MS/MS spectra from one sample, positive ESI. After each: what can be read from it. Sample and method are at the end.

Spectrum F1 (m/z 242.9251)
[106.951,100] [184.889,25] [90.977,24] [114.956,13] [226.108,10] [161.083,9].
Likely inorganic or metal-containing ion. Confidence 0.80. Retention 726 s.

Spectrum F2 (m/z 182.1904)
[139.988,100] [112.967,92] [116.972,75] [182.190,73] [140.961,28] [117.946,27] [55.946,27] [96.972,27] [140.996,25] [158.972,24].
Tentative composition C12H24N+. Some main peaks are unassigned, so the spectrum may be mixed. Retention 726 s.

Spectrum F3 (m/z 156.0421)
[156.042,100][C5H11KNO2+ precursor] [58.066,42][C3H8N+ (loss of C2H3KO2)] [74.097,15] [56.050,11][C3H6N+ (loss of C2H5KO2)] [130.063,10] [59.061,7] [97.077,7] [110.072,4] [55.055,3][C4H7+] [114.103,3].
Tentative composition C5H11KNO2+. Confidence 0.53. Retention 726 s.
Structure candidates for C5H11NO2 [M+K]+, most likely first: 5-aminopentanoate, NCCCCC(=O)O (16%); not listed (84%)

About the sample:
MS platform: Q Exactive Plus
Sample metadata: material: backyard soil; extract: methanol/dichloromethane/ethyl acetate/acetonitrile 1:1:1:1; method: C18 reverse phase, positive mode, Q Exactive Plus; state: OK; setting: city: McLoud
Title: Universtiy of Oklahoma USA soils 2019
Tags: soil, citizen science
